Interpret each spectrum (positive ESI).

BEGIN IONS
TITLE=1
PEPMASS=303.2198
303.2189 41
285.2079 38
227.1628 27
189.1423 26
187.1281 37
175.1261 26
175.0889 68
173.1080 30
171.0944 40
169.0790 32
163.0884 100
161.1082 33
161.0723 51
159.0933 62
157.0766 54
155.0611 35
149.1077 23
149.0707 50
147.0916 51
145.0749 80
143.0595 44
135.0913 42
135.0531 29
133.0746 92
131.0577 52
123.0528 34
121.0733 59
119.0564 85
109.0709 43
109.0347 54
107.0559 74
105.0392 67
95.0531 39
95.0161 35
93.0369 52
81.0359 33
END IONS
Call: Mass differences fit H2O to 285.2079. Low-mass fragments fit 149.1077 C9H13N2+. RT = 114 s

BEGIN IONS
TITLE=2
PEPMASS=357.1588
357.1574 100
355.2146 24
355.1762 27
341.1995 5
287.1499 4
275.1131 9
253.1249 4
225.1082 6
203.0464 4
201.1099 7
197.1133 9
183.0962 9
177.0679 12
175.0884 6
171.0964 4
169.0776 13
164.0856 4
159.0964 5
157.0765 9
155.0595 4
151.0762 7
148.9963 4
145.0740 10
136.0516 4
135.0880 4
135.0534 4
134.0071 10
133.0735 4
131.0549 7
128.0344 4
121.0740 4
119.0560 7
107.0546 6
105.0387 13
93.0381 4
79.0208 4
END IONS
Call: Low-mass fragments fit 128.0344 C5H6NO3+. RT = 114 s

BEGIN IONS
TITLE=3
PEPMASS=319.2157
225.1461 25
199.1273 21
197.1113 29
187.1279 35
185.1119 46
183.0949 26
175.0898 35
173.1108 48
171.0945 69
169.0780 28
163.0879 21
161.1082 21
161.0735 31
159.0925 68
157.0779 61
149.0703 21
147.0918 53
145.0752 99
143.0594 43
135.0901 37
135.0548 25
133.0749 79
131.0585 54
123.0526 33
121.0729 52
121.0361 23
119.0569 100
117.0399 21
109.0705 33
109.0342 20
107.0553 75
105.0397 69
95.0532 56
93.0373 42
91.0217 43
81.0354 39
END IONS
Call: Unassigned. RT = 114 s

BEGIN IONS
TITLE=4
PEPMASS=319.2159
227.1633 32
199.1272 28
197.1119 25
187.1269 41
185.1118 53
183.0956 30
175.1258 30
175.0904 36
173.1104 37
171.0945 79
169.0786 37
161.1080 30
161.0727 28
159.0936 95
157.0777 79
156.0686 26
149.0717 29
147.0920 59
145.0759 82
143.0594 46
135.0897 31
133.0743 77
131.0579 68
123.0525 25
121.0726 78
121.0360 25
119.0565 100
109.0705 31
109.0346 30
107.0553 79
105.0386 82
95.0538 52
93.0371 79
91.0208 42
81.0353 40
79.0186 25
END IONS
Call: Unassigned. RT = 116 s

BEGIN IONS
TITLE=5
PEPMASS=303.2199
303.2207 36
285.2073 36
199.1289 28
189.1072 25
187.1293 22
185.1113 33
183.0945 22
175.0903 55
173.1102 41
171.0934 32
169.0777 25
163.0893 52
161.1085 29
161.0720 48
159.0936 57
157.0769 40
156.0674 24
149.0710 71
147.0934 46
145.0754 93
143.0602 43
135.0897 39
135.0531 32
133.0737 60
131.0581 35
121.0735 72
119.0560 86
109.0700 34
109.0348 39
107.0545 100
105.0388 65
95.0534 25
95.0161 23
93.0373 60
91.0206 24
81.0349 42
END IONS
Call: Unassigned. RT = 117 s

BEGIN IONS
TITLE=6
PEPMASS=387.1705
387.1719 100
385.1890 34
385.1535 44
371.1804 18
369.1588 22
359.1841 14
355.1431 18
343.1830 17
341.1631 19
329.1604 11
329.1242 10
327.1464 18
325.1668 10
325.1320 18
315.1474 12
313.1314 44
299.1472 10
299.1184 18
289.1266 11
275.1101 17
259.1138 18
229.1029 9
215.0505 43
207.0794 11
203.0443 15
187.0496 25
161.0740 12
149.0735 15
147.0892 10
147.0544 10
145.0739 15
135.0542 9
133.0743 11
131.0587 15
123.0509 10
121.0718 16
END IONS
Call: Mass differences fit H2O to 369.1588, CH4O to 355.1431, CH2O2 to 341.1631. RT = 117 s

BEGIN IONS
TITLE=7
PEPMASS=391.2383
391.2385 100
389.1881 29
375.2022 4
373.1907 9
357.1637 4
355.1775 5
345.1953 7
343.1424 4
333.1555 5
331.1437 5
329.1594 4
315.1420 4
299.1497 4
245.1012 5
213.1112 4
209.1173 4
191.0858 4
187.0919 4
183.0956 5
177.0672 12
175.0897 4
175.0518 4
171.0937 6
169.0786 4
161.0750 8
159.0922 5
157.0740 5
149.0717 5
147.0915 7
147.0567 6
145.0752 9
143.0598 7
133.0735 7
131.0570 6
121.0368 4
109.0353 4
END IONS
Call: Mass differences fit C2H6O to 345.1953. RT = 118 s

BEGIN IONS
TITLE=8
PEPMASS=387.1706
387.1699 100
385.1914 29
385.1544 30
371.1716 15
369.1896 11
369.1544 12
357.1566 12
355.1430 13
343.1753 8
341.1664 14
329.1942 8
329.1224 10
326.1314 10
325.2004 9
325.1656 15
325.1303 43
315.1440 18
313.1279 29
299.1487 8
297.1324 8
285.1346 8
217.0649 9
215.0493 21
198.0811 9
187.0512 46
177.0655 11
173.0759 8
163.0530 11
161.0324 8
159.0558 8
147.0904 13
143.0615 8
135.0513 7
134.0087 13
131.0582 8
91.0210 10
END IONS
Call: Mass differences fit CH4O to 355.1430. RT = 119 s

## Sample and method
Sample origin: Sarcophyton glaucum
MS platform: maXis
Extract: dichloromethane-methanol (1:1)
Latitude and longitude as deposited: 7.27 N, 134.53 E
Method: C18 reverse phase, ESI positive, maXis
Material: soft coral tissue, dried
Genotype: clade D
Study: Sarcophyton coral samples from Palau
Accession: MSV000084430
